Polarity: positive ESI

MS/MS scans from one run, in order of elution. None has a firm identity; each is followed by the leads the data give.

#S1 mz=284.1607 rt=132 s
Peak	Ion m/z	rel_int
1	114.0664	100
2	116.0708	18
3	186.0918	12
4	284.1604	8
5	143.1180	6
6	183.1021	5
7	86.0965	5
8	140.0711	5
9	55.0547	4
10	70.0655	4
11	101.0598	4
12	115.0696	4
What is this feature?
Ion formula probably C13H22N3O4+. Another ion of the same compound would help confirm this. (p = 0.72).
Assigned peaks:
  m/z 284.1604 C13H22N3O4+ precursor
  m/z 186.0918 C12H12NO+
  m/z 183.1021 C10H15O3+
  m/z 143.1180 C7H15N2O+
  m/z 140.0711 C7H10NO2+
  m/z 114.0664 C4H8N3O+
  m/z 101.0598 C5H9O2+
  m/z 86.0965 C5H12N+
  m/z 70.0655 C4H8N+
  m/z 55.0547 C4H7+

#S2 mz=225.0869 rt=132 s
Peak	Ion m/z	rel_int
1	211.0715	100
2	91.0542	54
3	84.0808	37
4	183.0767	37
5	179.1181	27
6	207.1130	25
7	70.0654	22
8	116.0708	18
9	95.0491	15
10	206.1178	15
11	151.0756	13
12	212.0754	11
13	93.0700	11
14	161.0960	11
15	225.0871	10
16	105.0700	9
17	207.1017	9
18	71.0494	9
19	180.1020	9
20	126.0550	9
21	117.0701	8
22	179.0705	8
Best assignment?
Ion C10H13N2O4+, likely [M+H]+ of C10H12N2O4; structure open. (p = 0.83).
Structure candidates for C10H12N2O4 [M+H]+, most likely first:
  0.20 1,2,3,4-tetramethyl-5,6-dinitrobenzene, Cc1c(C)c(C)c([N+](=O)[O-])c([N+](=O)[O-])c1C
  0.80 not listed
Assigned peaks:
  m/z 225.0871 C10H13N2O4+ precursor
  m/z 211.0715 C9H11N2O4+
  m/z 183.0767 C8H11N2O3+
  m/z 151.0756 C9H11O2+
  m/z 126.0550 C6H8NO2+
  m/z 117.0701 C9H9+
  m/z 116.0708 C5H10NO2+
  m/z 105.0700 C8H9+
  m/z 95.0491 C6H7O+
  m/z 93.0700 C7H9+
  m/z 91.0542 C7H7+
  m/z 84.0808 C5H10N+
  m/z 71.0494 C4H7O+
  m/z 70.0654 C4H8N+

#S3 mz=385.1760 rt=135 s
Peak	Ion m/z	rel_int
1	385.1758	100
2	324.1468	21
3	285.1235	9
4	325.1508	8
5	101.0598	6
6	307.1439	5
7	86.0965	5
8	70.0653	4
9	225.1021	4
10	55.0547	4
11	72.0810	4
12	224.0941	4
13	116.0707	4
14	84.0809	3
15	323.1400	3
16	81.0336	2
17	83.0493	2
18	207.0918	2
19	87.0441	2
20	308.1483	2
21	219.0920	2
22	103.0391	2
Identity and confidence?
Ion formula probably C21H25N2O5+. This scan alone may not settle the call. (p = 0.77).
Assigned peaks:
  m/z 385.1758 C21H25N2O5+ precursor
  m/z 324.1468 C19H20N2O3+•
  m/z 323.1400 C19H19N2O3+
  m/z 307.1439 C19H19N2O2+
  m/z 285.1235 C16H17N2O3+
  m/z 225.1021 C14H13N2O+
  m/z 224.0941 C14H12N2O+•
  m/z 219.0920 C15H11N2+
  m/z 207.0918 C14H11N2+
  m/z 116.0707 C5H10NO2+
  m/z 103.0391 C4H7O3+
  m/z 101.0598 C5H9O2+
  m/z 87.0441 C4H7O2+
  m/z 86.0965 C5H12N+
  m/z 84.0809 C5H10N+
  m/z 83.0493 C5H7O+
  m/z 81.0336 C5H5O+
  m/z 72.0810 C4H10N+
  m/z 70.0653 C4H8N+
  m/z 55.0547 C4H7+

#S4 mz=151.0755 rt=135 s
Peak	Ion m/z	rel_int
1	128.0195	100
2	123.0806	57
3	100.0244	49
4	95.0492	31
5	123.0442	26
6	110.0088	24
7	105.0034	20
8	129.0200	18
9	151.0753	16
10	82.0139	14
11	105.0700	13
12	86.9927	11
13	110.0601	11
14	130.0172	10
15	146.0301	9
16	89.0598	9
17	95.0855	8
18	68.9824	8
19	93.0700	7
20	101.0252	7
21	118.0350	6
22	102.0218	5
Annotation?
Ion formula C9H11O2+; adduct and structure open. Much of the strong signal is not assigned to this ion.

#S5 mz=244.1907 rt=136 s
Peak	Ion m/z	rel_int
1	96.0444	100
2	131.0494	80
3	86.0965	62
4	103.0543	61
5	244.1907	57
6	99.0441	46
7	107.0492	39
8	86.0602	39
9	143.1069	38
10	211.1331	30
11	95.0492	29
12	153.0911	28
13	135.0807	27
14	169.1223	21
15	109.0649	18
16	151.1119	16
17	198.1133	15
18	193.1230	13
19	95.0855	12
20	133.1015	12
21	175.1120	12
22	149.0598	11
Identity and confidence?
Ion formula probably C13H26NO3+. (p = 0.81).
Assigned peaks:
  m/z 244.1907 C13H26NO3+ precursor
  m/z 169.1223 C10H17O2+
  m/z 151.1119 C10H15O+
  m/z 143.1069 C8H15O2+
  m/z 133.1015 C10H13+
  m/z 109.0649 C7H9O+
  m/z 107.0492 C7H7O+
  m/z 103.0543 C8H7+
  m/z 99.0441 C5H7O2+
  m/z 96.0444 C5H6NO+
  m/z 95.0855 C7H11+
  m/z 95.0492 C6H7O+
  m/z 86.0965 C5H12N+
  m/z 86.0602 C4H8NO+

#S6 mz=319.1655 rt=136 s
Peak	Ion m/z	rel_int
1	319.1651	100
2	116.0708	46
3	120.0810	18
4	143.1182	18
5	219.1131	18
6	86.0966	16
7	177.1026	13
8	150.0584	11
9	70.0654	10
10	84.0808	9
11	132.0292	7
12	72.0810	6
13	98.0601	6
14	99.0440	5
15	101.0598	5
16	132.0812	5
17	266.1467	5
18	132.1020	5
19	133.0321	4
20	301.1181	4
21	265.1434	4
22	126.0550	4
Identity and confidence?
Ion formula probably C17H23N2O4+. Another ion of the same compound would help confirm this. (p = 0.82).
Assigned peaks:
  m/z 319.1651 C17H23N2O4+ precursor
  m/z 265.1434 C15H21O4+
  m/z 219.1131 C12H15N2O2+
  m/z 177.1026 C10H13N2O+
  m/z 143.1182 C7H15N2O+
  m/z 132.1020 C6H14NO2+
  m/z 132.0812 C9H10N+
  m/z 132.0292 C4H6NO4+
  m/z 126.0550 C6H8NO2+
  m/z 120.0810 C8H10N+
  m/z 116.0708 C5H10NO2+
  m/z 101.0598 C5H9O2+
  m/z 99.0440 C5H7O2+
  m/z 98.0601 C5H8NO+
  m/z 86.0966 C5H12N+
  m/z 84.0808 C5H10N+
  m/z 72.0810 C4H10N+
  m/z 70.0654 C4H8N+

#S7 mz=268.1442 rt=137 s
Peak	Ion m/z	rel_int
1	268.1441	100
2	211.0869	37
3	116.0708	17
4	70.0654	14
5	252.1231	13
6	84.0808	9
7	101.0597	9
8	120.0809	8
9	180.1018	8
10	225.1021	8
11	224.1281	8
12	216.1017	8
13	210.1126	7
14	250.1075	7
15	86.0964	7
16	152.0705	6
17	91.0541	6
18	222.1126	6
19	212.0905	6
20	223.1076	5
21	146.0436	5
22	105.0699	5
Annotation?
Ion formula probably C16H18N3O+.

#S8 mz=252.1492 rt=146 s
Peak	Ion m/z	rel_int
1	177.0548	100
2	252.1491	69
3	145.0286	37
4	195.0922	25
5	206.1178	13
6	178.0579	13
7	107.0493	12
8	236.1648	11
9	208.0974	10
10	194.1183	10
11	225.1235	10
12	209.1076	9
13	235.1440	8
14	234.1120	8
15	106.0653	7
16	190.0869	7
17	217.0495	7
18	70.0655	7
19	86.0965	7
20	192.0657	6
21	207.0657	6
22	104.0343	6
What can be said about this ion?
Ion formula C16H18N3+; adduct and structure open. This scan alone may not settle the call. Much of the strong signal is not assigned to this ion.

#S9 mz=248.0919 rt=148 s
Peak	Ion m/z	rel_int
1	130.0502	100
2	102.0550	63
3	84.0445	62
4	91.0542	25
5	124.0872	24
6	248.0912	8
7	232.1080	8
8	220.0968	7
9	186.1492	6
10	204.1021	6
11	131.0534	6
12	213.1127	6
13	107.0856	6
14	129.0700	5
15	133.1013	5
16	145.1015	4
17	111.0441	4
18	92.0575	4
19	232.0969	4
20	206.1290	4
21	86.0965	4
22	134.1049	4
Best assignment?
[M+H-H2O]+ of C13H15NO5; best candidate, uncertain: N-Phenylacetylglutamic acid, O=C(O)CCC(NC(=O)Cc1ccccc1)C(=O)O. Class: Carboxylic acids and derivatives. (p = 0.65).
Structure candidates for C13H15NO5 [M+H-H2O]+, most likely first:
  0.65 N-Phenylacetylglutamic acid, O=C(O)CCC(NC(=O)Cc1ccccc1)C(=O)O
  0.03 2-(2-Phenylacetoxy)propionylglycine, CCC(=O)NC(OC(=O)Cc1ccccc1)C(=O)O
  0.32 not listed
Assigned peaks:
  m/z 248.0912 C13H14NO4+ precursor
  m/z 220.0968 C12H14NO3+
  m/z 204.1021 C12H14NO2+
  m/z 145.1015 C11H13+
  m/z 133.1013 C10H13+
  m/z 130.0502 C5H8NO3+
  m/z 129.0700 C10H9+
  m/z 111.0441 C6H7O2+
  m/z 107.0856 C8H11+
  m/z 102.0550 C4H8NO2+
  m/z 91.0542 C7H7+
  m/z 84.0445 C4H6NO+

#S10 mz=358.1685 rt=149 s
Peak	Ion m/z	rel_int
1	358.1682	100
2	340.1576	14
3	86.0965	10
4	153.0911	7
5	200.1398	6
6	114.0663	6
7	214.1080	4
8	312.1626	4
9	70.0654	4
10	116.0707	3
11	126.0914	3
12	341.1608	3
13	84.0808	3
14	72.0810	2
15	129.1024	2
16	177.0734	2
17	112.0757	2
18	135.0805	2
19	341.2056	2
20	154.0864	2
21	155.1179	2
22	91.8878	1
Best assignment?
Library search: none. Formula: undetermined. Precursor loses H2O to 340.1576, CH2O2 to 312.1626. Fragments with one fitting formula: 155.1179 C8H15N2O+, 154.0864 C8H12NO2+, 135.0805 C9H11O+, 129.1024 C6H13N2O+, 126.0914 C7H12NO+, 116.0707 C5H10NO2+, 114.0663 C4H8N3O+, 112.0757 C6H10NO+, 86.0965 C5H12N+, 84.0808 C5H10N+, 72.0810 C4H10N+, 70.0654 C4H8N+.

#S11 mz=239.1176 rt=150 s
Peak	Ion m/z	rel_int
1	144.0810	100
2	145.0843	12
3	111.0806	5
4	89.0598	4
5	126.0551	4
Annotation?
Ion formula probably C15H15N2O+. (p = 0.62).
Structure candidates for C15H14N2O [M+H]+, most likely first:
  0.11 O=c1ccccn1CCc1c[nH]c2ccccc12 (in silico)
  0.05 1-[2-(1H-indol-3-yl)ethyl]pyrrole-2-carbaldehyde, O=Cc1cccn1CCc1c[nH]c2ccccc12
  0.84 not listed
Assigned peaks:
  m/z 144.0810 C10H10N+
  m/z 111.0806 C7H11O+

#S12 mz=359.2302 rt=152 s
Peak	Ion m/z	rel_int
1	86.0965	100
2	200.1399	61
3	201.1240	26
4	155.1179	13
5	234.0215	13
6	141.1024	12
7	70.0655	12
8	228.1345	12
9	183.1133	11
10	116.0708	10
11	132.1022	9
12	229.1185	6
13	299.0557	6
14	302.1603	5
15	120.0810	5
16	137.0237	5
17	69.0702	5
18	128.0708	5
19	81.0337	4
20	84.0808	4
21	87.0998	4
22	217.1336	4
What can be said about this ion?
Tentatively Asn-Leu-Ile, CCC(C)C(NC(=O)C(CC(C)C)NC(=O)C(N)CC(N)=O)C(=O)O or a related isomer (C16H30N4O5, [M+H]+). Class: Polypeptides. (p = 0.52).
Assigned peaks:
  m/z 229.1185 C10H17N2O4+
  m/z 228.1345 C10H18N3O3+
  m/z 217.1336 C13H17N2O+
  m/z 201.1240 C9H17N2O3+
  m/z 200.1399 C9H18N3O2+
  m/z 183.1133 C9H15N2O2+
  m/z 155.1179 C8H15N2O+
  m/z 141.1024 C7H13N2O+
  m/z 137.0237 C7H5O3+
  m/z 132.1022 C6H14NO2+
  m/z 128.0708 C6H10NO2+
  m/z 120.0810 C8H10N+
  m/z 116.0708 C5H10NO2+
  m/z 86.0965 C5H12N+
  m/z 84.0808 C5H10N+
  m/z 81.0337 C5H5O+
  m/z 70.0655 C4H8N+
  m/z 69.0702 C5H9+

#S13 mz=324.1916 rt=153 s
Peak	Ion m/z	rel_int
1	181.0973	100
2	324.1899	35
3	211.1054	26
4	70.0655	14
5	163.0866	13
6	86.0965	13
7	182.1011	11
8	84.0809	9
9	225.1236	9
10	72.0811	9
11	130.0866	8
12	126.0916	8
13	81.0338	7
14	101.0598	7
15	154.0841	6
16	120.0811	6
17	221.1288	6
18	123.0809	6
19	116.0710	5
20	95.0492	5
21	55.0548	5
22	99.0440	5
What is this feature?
Ion formula probably C16H26N3O4+. This scan alone may not settle the call. (p = 0.70).
Assigned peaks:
  m/z 324.1899 C16H26N3O4+ precursor
  m/z 225.1236 C11H17N2O3+
  m/z 221.1288 C12H17N2O2+
  m/z 181.0973 C9H13N2O2+
  m/z 163.0866 C9H11N2O+
  m/z 130.0866 C6H12NO2+
  m/z 126.0916 C7H12NO+
  m/z 123.0809 C8H11O+
  m/z 120.0811 C8H10N+
  m/z 116.0710 C5H10NO2+
  m/z 101.0598 C5H9O2+
  m/z 99.0440 C5H7O2+
  m/z 95.0492 C6H7O+
  m/z 86.0965 C5H12N+
  m/z 84.0809 C5H10N+
  m/z 81.0338 C5H5O+
  m/z 72.0811 C4H10N+
  m/z 70.0655 C4H8N+
  m/z 55.0548 C4H7+

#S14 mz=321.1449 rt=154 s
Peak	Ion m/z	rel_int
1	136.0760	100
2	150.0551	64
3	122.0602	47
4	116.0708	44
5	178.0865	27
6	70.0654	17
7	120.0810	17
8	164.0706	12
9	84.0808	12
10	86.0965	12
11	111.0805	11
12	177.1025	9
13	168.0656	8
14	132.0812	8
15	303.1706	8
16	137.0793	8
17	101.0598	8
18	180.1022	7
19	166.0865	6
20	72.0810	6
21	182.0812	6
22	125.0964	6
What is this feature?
Ion formula probably C16H21N2O5+. This spectrum alone may not be enough to confirm it. (p = 0.61).
Assigned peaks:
  m/z 182.0812 C9H12NO3+
  m/z 180.1022 C10H14NO2+
  m/z 178.0865 C10H12NO2+
  m/z 177.1025 C10H13N2O+
  m/z 168.0656 C8H10NO3+
  m/z 166.0865 C9H12NO2+
  m/z 164.0706 C9H10NO2+
  m/z 150.0551 C8H8NO2+
  m/z 136.0760 C8H10NO+
  m/z 132.0812 C9H10N+
  m/z 125.0964 C8H13O+
  m/z 122.0602 C7H8NO+
  m/z 120.0810 C8H10N+
  m/z 116.0708 C5H10NO2+
  m/z 111.0805 C7H11O+
  m/z 101.0598 C5H9O2+
  m/z 86.0965 C5H12N+
  m/z 84.0808 C5H10N+
  m/z 72.0810 C4H10N+
  m/z 70.0654 C4H8N+

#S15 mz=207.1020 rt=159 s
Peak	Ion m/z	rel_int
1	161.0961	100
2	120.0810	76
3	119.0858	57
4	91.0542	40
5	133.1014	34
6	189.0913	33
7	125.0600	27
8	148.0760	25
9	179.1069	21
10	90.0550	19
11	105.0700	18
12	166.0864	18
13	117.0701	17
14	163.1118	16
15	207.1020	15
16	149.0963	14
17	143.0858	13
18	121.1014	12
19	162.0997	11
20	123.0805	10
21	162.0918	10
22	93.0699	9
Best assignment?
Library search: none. Formula: undetermined. Precursor loses H2O to 189.0913, CO to 179.1069, CH2O2 to 161.0961, C2H2O3 to 133.1014. Fragments with one fitting formula: 163.1118 C11H15O+, 149.0963 C10H13O+, 143.0858 C11H11+, 133.1014 C10H13+, 125.0600 C7H9O2+, 123.0805 C8H11O+, 121.1014 C9H13+, 119.0858 C9H11+, 117.0701 C9H9+, 105.0700 C8H9+, 93.0699 C7H9+, 91.0542 C7H7+.

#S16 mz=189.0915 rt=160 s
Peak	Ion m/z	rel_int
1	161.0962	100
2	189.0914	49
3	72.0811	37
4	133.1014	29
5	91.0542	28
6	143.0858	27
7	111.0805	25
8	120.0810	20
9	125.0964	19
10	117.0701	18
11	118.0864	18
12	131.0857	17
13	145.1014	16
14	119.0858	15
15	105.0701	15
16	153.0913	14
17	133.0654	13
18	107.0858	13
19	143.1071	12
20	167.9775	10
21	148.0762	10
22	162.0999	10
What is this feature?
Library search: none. Formula: undetermined. Precursor loses CO to 161.0962, CO2 to 145.1014, CH2O2 to 143.0858. Fragments with one fitting formula: 145.1014 C11H13+, 143.0858 C11H11+, 133.1014 C10H13+, 131.0857 C10H11+, 125.0964 C8H13O+, 120.0810 C8H10N+, 119.0858 C9H11+, 117.0701 C9H9+, 111.0805 C7H11O+, 107.0858 C8H11+, 105.0701 C8H9+, 91.0542 C7H7+, 72.0811 C4H10N+.

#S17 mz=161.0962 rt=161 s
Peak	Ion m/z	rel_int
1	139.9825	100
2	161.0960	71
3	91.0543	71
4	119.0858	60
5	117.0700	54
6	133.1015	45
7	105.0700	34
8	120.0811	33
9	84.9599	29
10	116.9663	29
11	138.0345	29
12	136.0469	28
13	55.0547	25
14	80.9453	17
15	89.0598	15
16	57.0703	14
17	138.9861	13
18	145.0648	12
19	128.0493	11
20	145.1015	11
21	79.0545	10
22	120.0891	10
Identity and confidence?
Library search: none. Formula: undetermined. Precursor loses CO to 133.1015, C2H2O to 119.0858. Fragments with one fitting formula: 145.1015 C11H13+, 133.1015 C10H13+, 120.0811 C8H10N+, 119.0858 C9H11+, 117.0700 C9H9+, 105.0700 C8H9+, 91.0543 C7H7+, 79.0545 C6H7+, 55.0547 C4H7+.

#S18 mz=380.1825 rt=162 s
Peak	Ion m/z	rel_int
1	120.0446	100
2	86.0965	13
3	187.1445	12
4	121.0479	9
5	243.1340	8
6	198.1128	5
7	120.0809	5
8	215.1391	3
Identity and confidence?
Ion C18H26N3O6+, likely [M+H]+ of C18H25N3O6; structure open. (p = 0.72).
Assigned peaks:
  m/z 243.1340 C11H19N2O4+
  m/z 198.1128 C10H16NO3+
  m/z 187.1445 C9H19N2O2+
  m/z 120.0809 C8H10N+
  m/z 120.0446 C7H6NO+
  m/z 86.0965 C5H12N+

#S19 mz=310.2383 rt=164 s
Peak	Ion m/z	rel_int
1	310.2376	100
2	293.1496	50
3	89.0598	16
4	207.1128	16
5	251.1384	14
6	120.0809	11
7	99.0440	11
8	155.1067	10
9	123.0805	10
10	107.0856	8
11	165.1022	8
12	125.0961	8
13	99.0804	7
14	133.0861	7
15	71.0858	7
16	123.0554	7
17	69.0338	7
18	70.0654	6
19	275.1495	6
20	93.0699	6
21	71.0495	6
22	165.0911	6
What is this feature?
Ion formula probably C18H32NO3+. This scan alone may not settle the call. (p = 0.78).
Assigned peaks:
  m/z 310.2376 C18H32NO3+ precursor
  m/z 165.0911 C10H13O2+
  m/z 155.1067 C9H15O2+
  m/z 125.0961 C8H13O+
  m/z 123.0805 C8H11O+
  m/z 120.0809 C8H10N+
  m/z 107.0856 C8H11+
  m/z 99.0804 C6H11O+
  m/z 99.0440 C5H7O2+
  m/z 93.0699 C7H9+
  m/z 71.0858 C5H11+
  m/z 71.0495 C4H7O+
  m/z 70.0654 C4H8N+
  m/z 69.0338 C4H5O+

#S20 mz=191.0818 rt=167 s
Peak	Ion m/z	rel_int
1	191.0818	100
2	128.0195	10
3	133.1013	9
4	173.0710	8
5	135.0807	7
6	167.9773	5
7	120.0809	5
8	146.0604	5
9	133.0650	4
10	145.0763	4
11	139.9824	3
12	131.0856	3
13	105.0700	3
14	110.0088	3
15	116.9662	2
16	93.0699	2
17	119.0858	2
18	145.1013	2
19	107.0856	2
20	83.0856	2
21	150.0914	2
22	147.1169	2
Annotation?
Ion formula probably C10H11N2O2+. This scan alone may not settle the call.

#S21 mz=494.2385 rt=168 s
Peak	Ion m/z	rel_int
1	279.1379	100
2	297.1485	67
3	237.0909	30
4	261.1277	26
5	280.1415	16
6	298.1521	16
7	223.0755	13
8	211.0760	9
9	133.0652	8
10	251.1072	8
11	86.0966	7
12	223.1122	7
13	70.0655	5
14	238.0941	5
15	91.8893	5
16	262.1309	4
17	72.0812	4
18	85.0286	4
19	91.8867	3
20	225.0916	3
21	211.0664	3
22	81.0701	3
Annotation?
Ion formula C25H36NO9+; adduct and structure open. (p = 1.00).
Assigned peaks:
  m/z 297.1485 C19H21O3+
  m/z 261.1277 C19H17O+
  m/z 251.1072 C17H15O2+
  m/z 237.0909 C16H13O2+
  m/z 223.1122 C16H15O+
  m/z 223.0755 C15H11O2+
  m/z 211.0760 C14H11O2+
  m/z 133.0652 C9H9O+

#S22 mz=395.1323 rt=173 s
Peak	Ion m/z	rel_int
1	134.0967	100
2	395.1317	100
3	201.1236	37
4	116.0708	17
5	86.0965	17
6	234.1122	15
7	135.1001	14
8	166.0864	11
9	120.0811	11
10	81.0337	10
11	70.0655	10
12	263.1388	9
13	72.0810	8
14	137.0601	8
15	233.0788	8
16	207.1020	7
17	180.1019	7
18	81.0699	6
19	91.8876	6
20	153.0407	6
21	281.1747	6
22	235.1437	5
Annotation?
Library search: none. Formula: undetermined. Fragments with one fitting formula: 137.0601 C8H9O2+, 134.0967 C9H12N+, 120.0811 C8H10N+, 116.0708 C5H10NO2+, 86.0965 C5H12N+, 81.0699 C6H9+, 81.0337 C5H5O+, 72.0810 C4H10N+, 70.0655 C4H8N+.
